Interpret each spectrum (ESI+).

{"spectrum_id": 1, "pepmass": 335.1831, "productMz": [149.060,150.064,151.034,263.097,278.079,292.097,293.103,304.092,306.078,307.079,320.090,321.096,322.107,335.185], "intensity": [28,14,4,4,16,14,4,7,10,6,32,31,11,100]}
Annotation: Formula: undetermined. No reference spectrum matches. RT = 3.7 min

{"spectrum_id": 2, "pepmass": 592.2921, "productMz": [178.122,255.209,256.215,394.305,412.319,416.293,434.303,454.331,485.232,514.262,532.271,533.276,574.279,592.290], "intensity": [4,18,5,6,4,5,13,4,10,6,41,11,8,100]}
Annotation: C29H47NNaO8S+; most likely C29H47NO8S as [M+Na]+. No structure assigned. RT = 3.8 min.
Peak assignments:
592.290 precursor
574.279 C29H45NNaO7S+ (loss of H2O)
532.271 C27H43NNaO6S+ (loss of C2H4O2)
514.262 C29H40NO5S+ (loss of H7NaO3)
485.232 C26H38NaO5S+ (loss of C3H9NO3)
434.303 C27H41NNaO2+ (loss of C2H6O6S)
412.319 C25H43NNaO2+ (loss of C4H4O6S)
178.122 C11H16NO+

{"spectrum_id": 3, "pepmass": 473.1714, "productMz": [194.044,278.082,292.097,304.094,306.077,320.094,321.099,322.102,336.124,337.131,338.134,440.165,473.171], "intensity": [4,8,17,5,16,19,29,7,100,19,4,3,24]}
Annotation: Ion formula probably C27H25N2O6+. RT = 3.5 min.
Peak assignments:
473.171 precursor
337.131 C20H19NO4+•
336.124 C20H18NO4+ (loss of C7H7NO2)
321.099 C19H15NO4+•
320.094 C22H12N2O+•
292.097 C18H14NO3+ (loss of C9H11NO3)
194.044 C9H8NO4+

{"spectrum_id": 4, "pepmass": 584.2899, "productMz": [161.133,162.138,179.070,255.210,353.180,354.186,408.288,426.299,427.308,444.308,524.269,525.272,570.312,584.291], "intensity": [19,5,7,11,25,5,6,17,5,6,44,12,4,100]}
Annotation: Neutral losses: C2H4O2 to 524.269. Small ions: 161.133 C12H17+. Formula: undetermined. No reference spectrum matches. RT = 3.6 min

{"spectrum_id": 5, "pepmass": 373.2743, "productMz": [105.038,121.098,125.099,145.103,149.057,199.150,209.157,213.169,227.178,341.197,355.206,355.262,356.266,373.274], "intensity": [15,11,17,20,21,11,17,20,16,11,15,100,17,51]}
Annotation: The ion is C24H37O3+. Much of the strong signal is not assigned to this ion. RT = 3.7 min

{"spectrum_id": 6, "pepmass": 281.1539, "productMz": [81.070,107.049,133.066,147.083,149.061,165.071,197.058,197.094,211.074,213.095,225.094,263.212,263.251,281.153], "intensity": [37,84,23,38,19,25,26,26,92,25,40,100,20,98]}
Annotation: Ion formula probably C19H21O2+. RT = 3.5 min

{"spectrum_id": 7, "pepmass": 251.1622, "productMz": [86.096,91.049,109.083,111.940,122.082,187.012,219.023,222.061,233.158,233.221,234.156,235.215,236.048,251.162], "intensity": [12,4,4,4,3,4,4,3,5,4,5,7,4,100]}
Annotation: Small ions: 86.096 C5H12N+. Often a marker: 86.096 (leucine or isoleucine immonium); isomers are possible. Formula: undetermined. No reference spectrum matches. RT = 3.8 min

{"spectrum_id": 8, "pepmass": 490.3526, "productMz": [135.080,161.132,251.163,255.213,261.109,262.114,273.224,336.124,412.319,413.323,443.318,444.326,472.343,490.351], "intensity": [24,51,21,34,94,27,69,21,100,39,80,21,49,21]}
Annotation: Ion formula probably C29H48NO5+. RT = 3.8 min

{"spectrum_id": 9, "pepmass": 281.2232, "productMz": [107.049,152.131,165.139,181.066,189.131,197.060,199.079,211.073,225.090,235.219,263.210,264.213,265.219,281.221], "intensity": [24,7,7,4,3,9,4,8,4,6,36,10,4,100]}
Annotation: Ion formula probably C16H29N2O2+. A better scan would help confirm this. RT = 3.5 min

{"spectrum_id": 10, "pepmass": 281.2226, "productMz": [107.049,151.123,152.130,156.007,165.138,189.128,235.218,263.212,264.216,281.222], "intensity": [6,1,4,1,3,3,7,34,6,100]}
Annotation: The ion is C16H29N2O2+. A better scan would help confirm this. RT = 3.5 min.
Peak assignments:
281.222 precursor
263.212 C16H27N2O+ (loss of H2O)
165.138 C10H17N2+ (loss of C6H12O2)
107.049 C7H7O+ (loss of C9H22N2O)

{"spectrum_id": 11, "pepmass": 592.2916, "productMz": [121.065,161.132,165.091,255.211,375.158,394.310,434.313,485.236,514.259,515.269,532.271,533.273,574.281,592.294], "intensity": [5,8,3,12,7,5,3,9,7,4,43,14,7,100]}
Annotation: C29H47NNaO8S+; most likely C29H47NO8S as [M+Na]+. No structure assigned. RT = 3.6 min.
Peak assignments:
592.294 precursor
574.281 C29H45NNaO7S+ (loss of H2O)
532.271 C27H43NNaO6S+ (loss of C2H4O2)
514.259 C27H41NNaO5S+ (loss of C2H6O3)
485.236 C28H37O5S+ (loss of CH10NNaO3)
394.310 C27H40NO+ (loss of C2H7NaO7S)
255.211 C19H27+
165.091 C10H13O2+
161.132 C12H17+
121.065 C8H9O+

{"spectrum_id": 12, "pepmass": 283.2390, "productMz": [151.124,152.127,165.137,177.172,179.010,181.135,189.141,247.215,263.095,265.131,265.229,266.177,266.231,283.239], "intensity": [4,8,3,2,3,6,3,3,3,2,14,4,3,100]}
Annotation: Ion formula probably C16H31N2O2+. A better scan would help confirm this. RT = 3.6 min

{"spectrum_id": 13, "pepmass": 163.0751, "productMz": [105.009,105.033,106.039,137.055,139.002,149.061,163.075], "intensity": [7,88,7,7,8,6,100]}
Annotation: C10H11O2+; most likely C10H10O2 as [M+H]+. No structure assigned. A better scan would help confirm this. RT = 3.8 min.
Structure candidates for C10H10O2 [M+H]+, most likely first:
Allyl benzoate, C=CCOC(=O)c1ccccc1, p=0.31
Benzoylacetone, CC(=O)CC(=O)c1ccccc1, p=0.17
1-(7-methoxycyclohepta-1,3,4,6-tetraen-1-yl)ethanone, COC1=CC=C=CC=C1C(C)=O, p=0.14
other, p=0.38
Peak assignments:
163.075 precursor
105.033 C7H5O+ (loss of C3H6O)

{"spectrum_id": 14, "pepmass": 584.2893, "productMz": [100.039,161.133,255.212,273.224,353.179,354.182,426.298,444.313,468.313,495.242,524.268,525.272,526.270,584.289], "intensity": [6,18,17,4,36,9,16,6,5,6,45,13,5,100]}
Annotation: Neutral losses: C2H4O2 to 524.268. Small ions: 161.133 C12H17+, 100.039 C4H6NO2+. Formula: undetermined. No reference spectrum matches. RT = 3.6 min

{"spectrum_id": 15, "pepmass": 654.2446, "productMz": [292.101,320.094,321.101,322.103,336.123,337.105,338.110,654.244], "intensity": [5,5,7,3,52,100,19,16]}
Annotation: Ranked ion formulas (unconfirmed): C36H36N3O9+ (score 0.19, explains 88%). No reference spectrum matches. RT = 3.5 min

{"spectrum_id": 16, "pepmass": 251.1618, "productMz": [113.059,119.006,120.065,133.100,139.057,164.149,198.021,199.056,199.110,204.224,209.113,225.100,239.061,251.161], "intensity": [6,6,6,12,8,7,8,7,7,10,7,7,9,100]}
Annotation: Ion formula probably C13H24NaO3+. A better scan would help confirm this. RT = 3.7 min

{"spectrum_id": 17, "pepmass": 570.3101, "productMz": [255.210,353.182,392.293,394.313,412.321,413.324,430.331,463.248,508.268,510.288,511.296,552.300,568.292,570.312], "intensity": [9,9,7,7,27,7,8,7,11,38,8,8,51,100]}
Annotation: C29H48NO8S+; most likely C29H47NO8S as [M+H]+. No structure assigned. Class: Steroids and steroid derivatives. RT = 3.5 min.
Peak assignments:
570.312 precursor
552.300 C29H46NO7S+ (loss of H2O)
511.296 C27H45NO6S+•
510.288 C27H44NO6S+ (loss of C2H4O2)
430.331 C27H44NO3+ (loss of C2H4O5S)
412.321 C27H42NO2+ (loss of C2H6O6S)
394.313 C24H44NOS+ (loss of C5H4O7)
392.293 C24H40O4+•
353.182 C18H27NO6+•
255.210 C19H27+

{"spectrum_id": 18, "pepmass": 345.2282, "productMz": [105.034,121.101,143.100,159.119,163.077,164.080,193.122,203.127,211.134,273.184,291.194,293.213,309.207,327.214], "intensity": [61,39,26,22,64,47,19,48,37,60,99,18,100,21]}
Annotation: C18H33O6+; most likely C18H32O6 as [M+H]+. No structure assigned. A better scan would help confirm this. RT = 3.7 min.
Structure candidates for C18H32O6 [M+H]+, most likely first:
delta14-9-PhytoF, CCC(O)C=CC(O)C1CC(O)C(CCCCCCCC(=O)O)O1, p=0.16
delta14-10-PhytoF, CCC(O)C=CC1OC(C(O)CCCCCCCC(=O)O)CC1O, p=0.10
other, p=0.74
Peak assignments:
309.207 C18H29O4+ (loss of 2 H2O)
291.194 C18H27O3+ (loss of 3 H2O)
273.184 C18H25O2+ (loss of H8O4)
203.127 C10H19O4+ (loss of C8H14O2)
121.101 C9H13+
105.034 C7H5O+

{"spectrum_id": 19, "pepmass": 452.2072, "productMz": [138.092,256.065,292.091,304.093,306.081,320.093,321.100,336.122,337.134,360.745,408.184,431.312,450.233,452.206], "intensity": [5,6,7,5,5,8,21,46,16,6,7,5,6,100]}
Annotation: Ion formula probably C26H30NO6+. RT = 3.5 min.
Peak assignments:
452.206 precursor
336.122 C20H18NO4+ (loss of C6H12O2)
321.100 C19H15NO4+•
304.093 C16H16O6+•
138.092 C8H12NO+

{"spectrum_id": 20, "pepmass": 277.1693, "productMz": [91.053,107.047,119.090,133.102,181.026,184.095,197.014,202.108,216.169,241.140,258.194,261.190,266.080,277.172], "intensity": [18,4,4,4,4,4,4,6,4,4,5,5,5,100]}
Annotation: Formula: undetermined. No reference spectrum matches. RT = 3.6 min

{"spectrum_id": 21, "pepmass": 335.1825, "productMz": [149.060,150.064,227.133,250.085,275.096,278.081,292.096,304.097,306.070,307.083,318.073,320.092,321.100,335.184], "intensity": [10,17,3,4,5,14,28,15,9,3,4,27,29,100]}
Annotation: Ion formula probably C17H28NaO5+. This ion alone may not settle the call. RT = 3.7 min

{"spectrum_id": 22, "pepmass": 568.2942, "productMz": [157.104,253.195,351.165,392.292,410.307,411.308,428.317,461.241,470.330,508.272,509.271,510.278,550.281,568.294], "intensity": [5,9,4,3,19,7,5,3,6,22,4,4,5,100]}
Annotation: C29H46NO8S+; most likely C29H45NO8S as [M+H]+. No structure assigned. RT = 3.5 min

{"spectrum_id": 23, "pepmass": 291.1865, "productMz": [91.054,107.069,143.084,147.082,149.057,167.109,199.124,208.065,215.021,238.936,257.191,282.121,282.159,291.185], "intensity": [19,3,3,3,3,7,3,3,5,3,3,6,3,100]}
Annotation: Ion formula probably C20H23N2+. A better scan would help confirm this. RT = 3.8 min

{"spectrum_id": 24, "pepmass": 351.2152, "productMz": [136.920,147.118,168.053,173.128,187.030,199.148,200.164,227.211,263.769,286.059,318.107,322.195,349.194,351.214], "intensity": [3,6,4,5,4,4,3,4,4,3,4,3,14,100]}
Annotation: Ion formula probably C18H32NaO5+. A better scan would help confirm this. RT = 3.6 min

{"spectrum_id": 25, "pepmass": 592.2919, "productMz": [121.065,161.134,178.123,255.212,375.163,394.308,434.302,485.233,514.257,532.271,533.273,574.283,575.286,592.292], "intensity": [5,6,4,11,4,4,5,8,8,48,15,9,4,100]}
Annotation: C29H47NNaO8S+; most likely C29H47NO8S as [M+Na]+. No structure assigned. RT = 3.6 min.
Peak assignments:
592.292 precursor
532.271 C27H43NNaO6S+ (loss of C2H4O2)
485.233 C26H38NaO5S+ (loss of C3H9NO3)
434.302 C27H41NNaO2+ (loss of C2H6O6S)
394.308 C25H41NNaO+ (loss of C4H6O7S)
375.163 C21H27O4S+
178.123 C11H16NO+
121.065 C8H9O+

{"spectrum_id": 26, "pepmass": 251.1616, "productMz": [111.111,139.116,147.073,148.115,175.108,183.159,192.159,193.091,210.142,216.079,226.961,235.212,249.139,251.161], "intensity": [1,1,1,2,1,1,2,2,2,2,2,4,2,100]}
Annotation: Ion formula probably C13H24NaO3+. A better scan would help confirm this. RT = 3.8 min

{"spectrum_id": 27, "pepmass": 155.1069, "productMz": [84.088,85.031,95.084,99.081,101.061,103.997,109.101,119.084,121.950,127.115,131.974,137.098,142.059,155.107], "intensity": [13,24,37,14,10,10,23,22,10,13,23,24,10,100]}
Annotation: C9H15O2+; most likely C9H14O2 as [M+H]+. No structure assigned. RT = 3.6 min

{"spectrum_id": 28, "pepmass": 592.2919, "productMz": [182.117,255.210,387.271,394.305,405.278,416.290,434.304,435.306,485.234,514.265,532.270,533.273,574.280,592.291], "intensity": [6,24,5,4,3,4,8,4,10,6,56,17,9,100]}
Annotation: C29H47NNaO8S+; most likely C29H47NO8S as [M+Na]+. No structure assigned. RT = 3.8 min.
Peak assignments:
592.291 precursor
574.280 C29H45NNaO7S+ (loss of H2O)
532.270 C27H43NNaO6S+ (loss of C2H4O2)
434.304 C27H41NNaO2+ (loss of C2H6O6S)
405.278 C28H37O2+ (loss of CH10NNaO6S)
255.210 C19H27+
182.117 C10H16NO2+

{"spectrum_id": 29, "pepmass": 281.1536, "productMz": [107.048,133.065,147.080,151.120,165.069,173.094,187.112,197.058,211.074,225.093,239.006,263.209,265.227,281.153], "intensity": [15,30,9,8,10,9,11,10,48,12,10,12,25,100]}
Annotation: Ion formula probably C19H21O2+. RT = 3.6 min

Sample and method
Organism: Homo sapiens
Acquired on: maXis
Study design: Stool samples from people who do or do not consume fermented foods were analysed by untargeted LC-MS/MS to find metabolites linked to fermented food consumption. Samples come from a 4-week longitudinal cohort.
Material: feces
Dataset: Danone fermentation study
Tags: fecal, fermentation, fermented foods
